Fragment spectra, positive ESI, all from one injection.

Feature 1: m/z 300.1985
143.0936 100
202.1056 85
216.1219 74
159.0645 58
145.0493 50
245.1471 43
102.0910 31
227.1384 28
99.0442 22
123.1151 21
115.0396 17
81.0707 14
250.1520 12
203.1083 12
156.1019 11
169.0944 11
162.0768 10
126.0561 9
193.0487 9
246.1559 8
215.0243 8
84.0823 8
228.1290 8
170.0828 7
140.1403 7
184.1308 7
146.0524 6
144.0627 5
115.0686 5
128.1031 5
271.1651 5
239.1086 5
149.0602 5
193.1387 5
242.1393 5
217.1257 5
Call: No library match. Formula: undetermined. By mass alone: 84.0823 C5H10N+, 81.0707 C6H9+. RT = 2.9 min

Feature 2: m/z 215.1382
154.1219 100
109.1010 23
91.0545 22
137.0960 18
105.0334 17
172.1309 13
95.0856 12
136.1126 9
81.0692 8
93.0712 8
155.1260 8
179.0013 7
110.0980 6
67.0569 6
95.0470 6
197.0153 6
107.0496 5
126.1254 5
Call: Tentative composition C10H19N2O3+. RT = 2.9 min.
Peak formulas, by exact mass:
172.1309 C9H18NO2+ (loss of HNCO)
154.1219 C9H16NO+ (loss of CH3NO2)
137.0960 C9H13O+ (loss of CH6N2O2)
136.1126 C9H14N+ (loss of CH5NO3)
110.0980 C7H12N+
109.1010 C8H13+
107.0496 C7H7O+
105.0334 C7H5O+
95.0856 C7H11+
95.0470 C6H7O+
93.0712 C7H9+
91.0545 C7H7+
81.0692 C6H9+
Candidates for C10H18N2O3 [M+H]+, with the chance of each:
2-[1-[(carbamoylamino)methyl]cyclohexyl]acetic acid, NC(=O)NCC1(CC(=O)O)CCCCC1: 0.23
none of these: 0.77

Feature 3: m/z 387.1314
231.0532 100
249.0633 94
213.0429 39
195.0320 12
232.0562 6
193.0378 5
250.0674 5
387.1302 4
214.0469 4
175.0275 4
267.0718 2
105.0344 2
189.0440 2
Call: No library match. Tentative formulas, best first: C18H19N4O6+ (score 0.11, explains 98%). RT = 3.0 min

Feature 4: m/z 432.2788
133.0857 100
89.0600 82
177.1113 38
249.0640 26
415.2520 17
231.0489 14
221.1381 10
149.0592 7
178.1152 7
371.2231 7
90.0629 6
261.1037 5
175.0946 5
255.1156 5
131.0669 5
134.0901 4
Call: [M+NH4]+ of C18H38O10, probably Nonaethylene glycol, OCCOCCOCCOCCOCCOCCOCCOCCOCCO. RT = 3.0 min.
Peak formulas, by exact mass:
415.2520 C18H39O10+ (loss of NH3)
371.2231 C16H35O9+ from *OCCOCCOCCOCCOCCOCCOCCOCCO
221.1381 C10H21O5+ from *CCOCCOCCOCCOCCO
177.1113 C8H17O4+ from *CCOCCOCCOCCO
175.0946 C8H15O4+
149.0592 C9H9O2+
133.0857 C6H13O3+ from *CCOCCOCCO
89.0600 C4H9O2+ from *CCOCCO
Candidates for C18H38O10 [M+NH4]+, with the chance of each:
Nonaethylene glycol, OCCOCCOCCOCCOCCOCCOCCOCCOCCO: 0.85
none of these: 0.15

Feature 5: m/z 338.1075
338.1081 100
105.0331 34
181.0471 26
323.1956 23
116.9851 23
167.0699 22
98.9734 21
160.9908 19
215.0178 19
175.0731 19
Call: Tentative composition C18H18NaO5+. The selected precursor is its M+1 isotope peak. RT = 3.1 min

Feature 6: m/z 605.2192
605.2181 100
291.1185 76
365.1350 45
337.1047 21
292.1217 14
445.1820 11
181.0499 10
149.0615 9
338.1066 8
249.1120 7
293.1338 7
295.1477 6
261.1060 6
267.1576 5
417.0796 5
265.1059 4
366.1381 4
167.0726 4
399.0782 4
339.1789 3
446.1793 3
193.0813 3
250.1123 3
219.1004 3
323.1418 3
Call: Likely Lyoniresinol 9'-glucoside, COc1cc(C2c3c(cc(OC)c(O)c3OC)CC(CO)C2COC2OC(CO)C(O)C(O)C2O)cc(OC)c1O or a close isomer (C28H38O13, [M+Na]+). RT = 3.2 min.
Peak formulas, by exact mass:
605.2181 C28H38NaO13+ (precursor)
417.0796 C18H18NaO10+
365.1350 C20H22NaO5+
337.1047 C18H18NaO5+
261.1060 C13H18NaO4+
193.0813 C9H14NaO3+
181.0499 C9H9O4+
Candidates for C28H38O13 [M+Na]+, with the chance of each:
Lyoniresinol 9'-glucoside, COc1cc(C2c3c(cc(OC)c(O)c3OC)CC(CO)C2COC2OC(CO)C(O)C(O)C2O)cc(OC)c1O: 0.73
Lyoniresinol 9-glucoside, COc1cc(C2c3c(cc(OC)c(O)c3OC)CC(COC3OC(CO)C(O)C(O)C3O)C2CO)cc(OC)c1O: 0.03
none of these: 0.24

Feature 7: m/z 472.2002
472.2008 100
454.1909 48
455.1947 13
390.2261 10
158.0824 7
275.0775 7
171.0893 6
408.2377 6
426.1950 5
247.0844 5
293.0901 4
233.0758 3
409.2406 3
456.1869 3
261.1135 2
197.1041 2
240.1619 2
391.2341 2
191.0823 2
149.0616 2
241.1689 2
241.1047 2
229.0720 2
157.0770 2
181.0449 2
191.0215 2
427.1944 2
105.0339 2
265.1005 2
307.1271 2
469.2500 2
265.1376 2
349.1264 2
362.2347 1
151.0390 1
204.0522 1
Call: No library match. Formula: undetermined. Mass differences fit H2O to 454.1909, CH2O2 to 426.1950. RT = 3.2 min

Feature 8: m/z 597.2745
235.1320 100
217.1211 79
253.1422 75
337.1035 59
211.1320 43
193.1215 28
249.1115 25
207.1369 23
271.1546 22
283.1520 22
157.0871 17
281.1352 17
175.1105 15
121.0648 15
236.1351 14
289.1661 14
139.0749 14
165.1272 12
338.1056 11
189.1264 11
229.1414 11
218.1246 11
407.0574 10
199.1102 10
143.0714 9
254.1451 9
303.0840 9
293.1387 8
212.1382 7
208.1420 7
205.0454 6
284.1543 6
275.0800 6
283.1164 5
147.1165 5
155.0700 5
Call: Likely formula C26H44O15 ([M+H]+, ion C26H45O15+). A better scan would help confirm this. RT = 3.3 min.
Peak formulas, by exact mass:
303.0840 C16H15O6+
293.1387 C16H21O5+
289.1661 C14H25O6+
283.1520 C15H23O5+
283.1164 C14H19O6+
281.1352 C15H21O5+
271.1546 C14H23O5+
253.1422 C14H21O4+
249.1115 C14H17O4+
235.1320 C14H19O3+
229.1414 C12H21O4+
217.1211 C14H17O2+
211.1320 C12H19O3+
207.1369 C13H19O2+
199.1102 C14H15O+
193.1215 C12H17O2+
189.1264 C13H17O+
175.1105 C12H15O+
165.1272 C11H17O+
157.0871 C8H13O3+
155.0700 C8H11O3+
147.1165 C11H15+
143.0714 C7H11O3+
139.0749 C8H11O2+
121.0648 C8H9O+

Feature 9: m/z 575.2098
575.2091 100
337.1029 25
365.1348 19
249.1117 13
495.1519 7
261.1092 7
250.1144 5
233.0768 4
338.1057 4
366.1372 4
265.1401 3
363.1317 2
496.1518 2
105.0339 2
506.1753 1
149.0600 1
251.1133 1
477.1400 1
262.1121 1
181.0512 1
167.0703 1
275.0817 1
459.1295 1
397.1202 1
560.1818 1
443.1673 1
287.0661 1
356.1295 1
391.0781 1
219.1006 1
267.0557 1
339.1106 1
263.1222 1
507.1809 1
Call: Likely Lyoniside, COc1cc(C2c3c(cc(OC)c(O)c3OC)CC(CO)C2COC2OCC(O)C(O)C2O)cc(OC)c1O or a close isomer (C27H36O12, [M+Na]+). A better scan would help confirm this. RT = 3.3 min.
Peak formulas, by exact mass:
575.2091 C27H36NaO12+ (precursor)
459.1295 C21H24NaO10+
443.1673 C22H28NaO8+
397.1202 C20H22NaO7+
365.1348 C20H22NaO5+
337.1029 C18H18NaO5+
233.0768 C11H14NaO4+
181.0512 C9H9O4+
167.0703 C9H11O3+
149.0600 C9H9O2+
105.0339 C7H5O+
Candidates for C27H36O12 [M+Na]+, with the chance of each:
Lyoniside, COc1cc(C2c3c(cc(OC)c(O)c3OC)CC(CO)C2COC2OCC(O)C(O)C2O)cc(OC)c1O: 0.35
none of these: 0.65

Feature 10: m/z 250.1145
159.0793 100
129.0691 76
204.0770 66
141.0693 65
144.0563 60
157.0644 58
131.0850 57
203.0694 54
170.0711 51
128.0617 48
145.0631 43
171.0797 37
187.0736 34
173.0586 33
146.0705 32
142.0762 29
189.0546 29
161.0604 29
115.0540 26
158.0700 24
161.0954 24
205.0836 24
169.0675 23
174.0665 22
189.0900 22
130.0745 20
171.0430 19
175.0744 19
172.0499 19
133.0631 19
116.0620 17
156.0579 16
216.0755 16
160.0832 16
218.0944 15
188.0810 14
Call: Tentative composition C14H17O4+. The selected precursor is its M+1 isotope peak. RT = 3.3 min

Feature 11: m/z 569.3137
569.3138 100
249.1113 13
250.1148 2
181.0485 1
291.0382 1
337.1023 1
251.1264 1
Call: [M+Na]+ of C24H50O13, probably dodecaethylene glycol, OCCOCCOCCOCCOCCOCCOCCOCCOCCOCCOCCOCCO. Another ion of the same compound would help confirm this. RT = 3.3 min

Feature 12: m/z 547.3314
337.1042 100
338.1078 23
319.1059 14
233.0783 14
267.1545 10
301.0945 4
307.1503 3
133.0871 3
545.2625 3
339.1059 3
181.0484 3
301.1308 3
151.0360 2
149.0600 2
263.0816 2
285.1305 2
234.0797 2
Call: Tentative composition C24H51O13+. A better scan would help confirm this. Some main peaks are unassigned, so the spectrum may be mixed. RT = 3.3 min

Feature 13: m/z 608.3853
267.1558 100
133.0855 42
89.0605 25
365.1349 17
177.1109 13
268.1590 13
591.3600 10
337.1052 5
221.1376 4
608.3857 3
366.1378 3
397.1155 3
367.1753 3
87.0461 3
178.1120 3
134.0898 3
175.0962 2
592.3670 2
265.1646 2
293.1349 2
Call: [M+NH4]+ of C26H54O14, probably HO-PEG13-OH, OCCOCCOCCOCCOCCOCCOCCOCCOCCOCCOCCOCCOCCO. RT = 3.4 min.
Peak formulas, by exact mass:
608.3857 C26H58NO14+ (precursor)
591.3600 C26H55O14+ (loss of NH3)
267.1558 C15H23O4+
221.1376 C10H21O5+ from *CCOCCOCCOCCOCCO
177.1109 C8H17O4+ from *CCOCCOCCOCCO
133.0855 C6H13O3+ from *CCOCCOCCO
89.0605 C4H9O2+ from *CCOCCO
Candidates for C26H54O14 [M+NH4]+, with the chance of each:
HO-PEG13-OH, OCCOCCOCCOCCOCCOCCOCCOCCOCCOCCOCCOCCOCCO: 0.72
none of these: 0.28

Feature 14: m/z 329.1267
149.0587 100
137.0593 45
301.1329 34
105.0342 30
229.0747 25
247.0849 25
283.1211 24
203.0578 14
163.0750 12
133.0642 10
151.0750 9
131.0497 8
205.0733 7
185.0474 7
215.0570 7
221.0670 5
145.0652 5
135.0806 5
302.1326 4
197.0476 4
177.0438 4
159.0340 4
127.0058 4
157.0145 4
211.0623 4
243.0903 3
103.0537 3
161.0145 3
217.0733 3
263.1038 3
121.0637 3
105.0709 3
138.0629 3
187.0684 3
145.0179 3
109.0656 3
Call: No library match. Tentative formulas, best first: C21H17N2O2+ (score 0.21, explains 91%). Mass differences fit CO to 301.1329, CH2O2 to 283.1211. RT = 3.4 min

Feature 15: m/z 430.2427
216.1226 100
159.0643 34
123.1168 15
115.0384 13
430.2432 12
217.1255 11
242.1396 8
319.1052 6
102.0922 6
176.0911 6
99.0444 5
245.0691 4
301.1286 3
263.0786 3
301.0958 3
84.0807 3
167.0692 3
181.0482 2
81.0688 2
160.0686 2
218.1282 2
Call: [M+H]+ of C21H35NO8, probably COC(=O)CCC(=O)OCCN1C(C)(C)CC(OC(=O)CCC(=O)OC)CC1(C)C. RT = 3.4 min.
Peak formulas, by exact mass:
430.2432 C21H36NO8+ (precursor)
242.1396 C12H20NO4+
216.1226 C10H18NO4+
176.0911 C7H14NO4+
159.0643 C7H11O4+ from *CCOC(=O)CCC(=O)OC
123.1168 C9H15+
115.0384 C5H7O3+ from *C(=O)CCC(=O)OC
102.0922 C5H12NO+
99.0444 C5H7O2+
Candidates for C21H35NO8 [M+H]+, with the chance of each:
COC(=O)CCC(=O)OCCN1C(C)(C)CC(OC(=O)CCC(=O)OC)CC1(C)C: 0.77
none of these: 0.23

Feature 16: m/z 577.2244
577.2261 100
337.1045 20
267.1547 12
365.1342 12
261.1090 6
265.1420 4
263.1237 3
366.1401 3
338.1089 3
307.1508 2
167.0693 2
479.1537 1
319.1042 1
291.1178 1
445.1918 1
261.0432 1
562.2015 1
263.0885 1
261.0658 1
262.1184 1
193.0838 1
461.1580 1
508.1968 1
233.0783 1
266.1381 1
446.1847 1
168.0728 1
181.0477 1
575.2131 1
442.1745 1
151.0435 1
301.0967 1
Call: Tentatively Ssioriside, COc1cc(CC(CO)C(COC2OCC(O)C(O)C2O)Cc2cc(OC)c(O)c(OC)c2)cc(OC)c1O or a related isomer (C27H38O12, [M+Na]+). Another ion of the same compound would help confirm this. RT = 3.5 min.
Peak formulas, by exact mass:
577.2261 C27H38NaO12+ (precursor)
365.1342 C20H22NaO5+
337.1045 C18H18NaO5+
319.1042 C13H19O9+
267.1547 C13H24NaO4+
263.1237 C13H20NaO4+
261.0432 C6H13O11+

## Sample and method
Organism: Homo sapiens
MS platform: maXis
Preparation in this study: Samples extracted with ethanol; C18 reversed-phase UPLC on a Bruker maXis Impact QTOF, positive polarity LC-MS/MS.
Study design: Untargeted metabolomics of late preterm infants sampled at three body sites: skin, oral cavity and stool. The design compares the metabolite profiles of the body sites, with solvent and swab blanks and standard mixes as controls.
Method: C18 RP-UPLC maXis Impact positive mode
Material: oral cavity swab
Clinical group: healthy late preterm infant
Accession: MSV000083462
